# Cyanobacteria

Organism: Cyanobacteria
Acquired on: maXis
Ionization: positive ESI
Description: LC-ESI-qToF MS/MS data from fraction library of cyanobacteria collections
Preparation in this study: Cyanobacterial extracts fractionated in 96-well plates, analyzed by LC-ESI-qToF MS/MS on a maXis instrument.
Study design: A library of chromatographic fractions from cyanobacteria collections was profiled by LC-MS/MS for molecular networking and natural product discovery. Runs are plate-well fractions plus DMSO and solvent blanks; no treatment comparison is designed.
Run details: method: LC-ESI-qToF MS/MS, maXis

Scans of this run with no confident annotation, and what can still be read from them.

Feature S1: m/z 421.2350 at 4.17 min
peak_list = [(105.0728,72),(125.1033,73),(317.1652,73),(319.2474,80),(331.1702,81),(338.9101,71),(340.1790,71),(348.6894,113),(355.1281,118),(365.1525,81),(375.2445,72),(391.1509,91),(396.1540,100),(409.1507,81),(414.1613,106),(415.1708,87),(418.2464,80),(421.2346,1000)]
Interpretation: Best ion formula, uncertain: C25H34NaO4+. Another ion of the same compound would help confirm this.

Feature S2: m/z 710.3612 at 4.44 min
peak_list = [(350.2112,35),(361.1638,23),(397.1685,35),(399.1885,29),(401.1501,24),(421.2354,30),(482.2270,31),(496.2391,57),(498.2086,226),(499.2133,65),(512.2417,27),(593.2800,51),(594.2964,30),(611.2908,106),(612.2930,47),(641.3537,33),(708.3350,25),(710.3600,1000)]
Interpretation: Best ion formula, uncertain: C36H53N3NaO10+. Confidence 0.58.

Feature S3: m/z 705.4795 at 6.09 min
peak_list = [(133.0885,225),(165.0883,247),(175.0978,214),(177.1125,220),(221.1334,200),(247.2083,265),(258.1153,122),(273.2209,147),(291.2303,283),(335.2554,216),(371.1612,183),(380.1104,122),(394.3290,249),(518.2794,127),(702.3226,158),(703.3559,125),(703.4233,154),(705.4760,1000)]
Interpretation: Best ion formula, uncertain: C37H69O12+.

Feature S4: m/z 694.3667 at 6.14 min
peak_list = [(191.0021,90),(238.1868,92,"C11H25N3NaO+"),(273.0424,92),(349.1284,88),(381.1729,95),(438.7214,88),(480.2054,168),(480.2510,187),(481.2015,107),(482.2131,190),(511.3641,102),(593.2714,97,"C32H42NaO9+"),(595.2868,160),(603.3494,88),(653.3655,87),(682.2386,92),(692.3521,405),(694.3672,1000,"precursor")]
Interpretation: Best ion formula, uncertain: C36H53N3NaO9+. A better scan would help confirm this. Confidence 0.76.

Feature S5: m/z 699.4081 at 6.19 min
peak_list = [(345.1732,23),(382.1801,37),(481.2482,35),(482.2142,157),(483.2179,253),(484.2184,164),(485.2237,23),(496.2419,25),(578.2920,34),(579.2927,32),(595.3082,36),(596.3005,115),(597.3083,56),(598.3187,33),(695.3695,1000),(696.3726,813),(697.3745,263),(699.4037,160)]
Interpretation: Best ion formula, uncertain: C35H64KO11+. Another ion of the same compound would help confirm this. Much of the strong signal is not assigned to this ion.

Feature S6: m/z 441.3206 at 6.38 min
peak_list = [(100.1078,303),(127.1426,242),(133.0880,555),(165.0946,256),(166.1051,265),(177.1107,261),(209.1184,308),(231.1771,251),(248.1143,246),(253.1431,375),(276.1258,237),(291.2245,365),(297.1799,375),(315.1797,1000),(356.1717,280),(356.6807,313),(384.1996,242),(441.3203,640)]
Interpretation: Best ion formula, uncertain: C25H45O6+. A better scan would help confirm this. Much of the strong signal is not assigned to this ion.

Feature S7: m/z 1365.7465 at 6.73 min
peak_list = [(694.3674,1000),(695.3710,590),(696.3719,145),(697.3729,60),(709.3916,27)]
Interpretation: Best ion formula, uncertain: C72H106N6NaO18+. Another ion of the same compound would help confirm this. Much of the strong signal is not assigned to this ion.

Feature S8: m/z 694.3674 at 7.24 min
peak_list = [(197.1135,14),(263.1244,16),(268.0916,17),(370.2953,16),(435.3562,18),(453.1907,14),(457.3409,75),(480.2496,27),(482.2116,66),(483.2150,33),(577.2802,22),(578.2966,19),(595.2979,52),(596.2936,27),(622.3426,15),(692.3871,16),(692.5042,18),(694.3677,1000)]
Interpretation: [M+Na]+ of C36H53N3O9; best candidate, uncertain: palmyramide A, CCCC1OC(=O)C(C(C)C)N=C(O)C(C(C)C)N(C)C(=O)C2CCCN2C(=O)C(Cc2ccccc2)OC(=O)C(C)OC(=O)C1(C)C. Confidence 0.52.
Possible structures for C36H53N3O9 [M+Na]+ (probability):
- palmyramide A, CCCC1OC(=O)C(C(C)C)N=C(O)C(C(C)C)N(C)C(=O)C2CCCN2C(=O)C(Cc2ccccc2)OC(=O)C(C)OC(=O)C1(C)C (0.52)
- something else (0.48)

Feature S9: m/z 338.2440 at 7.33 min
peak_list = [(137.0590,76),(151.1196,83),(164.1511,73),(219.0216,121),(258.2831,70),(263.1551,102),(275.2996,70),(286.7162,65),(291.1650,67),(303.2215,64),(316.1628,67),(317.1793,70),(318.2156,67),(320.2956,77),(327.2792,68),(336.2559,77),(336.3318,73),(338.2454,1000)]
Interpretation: Best ion formula, uncertain: C21H33NNaO+. Another ion of the same compound would help confirm this.

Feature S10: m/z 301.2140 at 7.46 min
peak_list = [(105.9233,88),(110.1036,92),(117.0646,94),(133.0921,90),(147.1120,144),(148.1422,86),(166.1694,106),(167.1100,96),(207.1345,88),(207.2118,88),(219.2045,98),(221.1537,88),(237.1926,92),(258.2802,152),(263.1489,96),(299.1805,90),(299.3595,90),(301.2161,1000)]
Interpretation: Best ion formula, uncertain: C20H29O2+. A better scan would help confirm this.

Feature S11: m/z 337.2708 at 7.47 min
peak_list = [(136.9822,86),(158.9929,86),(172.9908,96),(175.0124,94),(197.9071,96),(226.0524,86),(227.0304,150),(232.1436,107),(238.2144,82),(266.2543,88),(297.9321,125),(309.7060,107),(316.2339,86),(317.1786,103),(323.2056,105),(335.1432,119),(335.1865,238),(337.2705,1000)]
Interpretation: Best ion formula, uncertain: C21H37O3+. A better scan would help confirm this.

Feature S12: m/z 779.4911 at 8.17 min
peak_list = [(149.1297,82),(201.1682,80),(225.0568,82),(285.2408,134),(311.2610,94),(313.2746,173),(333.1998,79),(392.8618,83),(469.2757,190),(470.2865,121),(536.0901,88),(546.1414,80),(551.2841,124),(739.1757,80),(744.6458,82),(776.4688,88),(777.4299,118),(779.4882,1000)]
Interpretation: Best ion formula, uncertain: C38H76KO13+. Another ion of the same compound would help confirm this.

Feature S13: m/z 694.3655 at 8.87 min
peak_list = [(127.0365,94),(167.0763,103),(171.0825,106),(243.0959,98,"C10H15N2O5+"),(274.1848,94,"C11H24N5O3+"),(441.2471,136),(442.2081,127),(480.2511,96),(482.2106,276,"C29H28N3O4+"),(483.2146,113),(497.3159,101),(577.2934,131),(595.2950,113,"C35H39N4O5+"),(630.3926,94),(675.4749,127),(691.4175,169),(691.9247,92),(694.3654,1000,"precursor")]
Interpretation: Best ion formula, uncertain: C40H48N5O6+. A better scan would help confirm this. Confidence 0.53.

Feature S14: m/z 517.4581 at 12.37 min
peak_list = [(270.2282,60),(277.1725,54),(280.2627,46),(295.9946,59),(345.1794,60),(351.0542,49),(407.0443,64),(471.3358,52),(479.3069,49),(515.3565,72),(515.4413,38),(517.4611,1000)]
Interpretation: Composition C32H62NaO3+; not identified further. Another ion of the same compound would help confirm this.
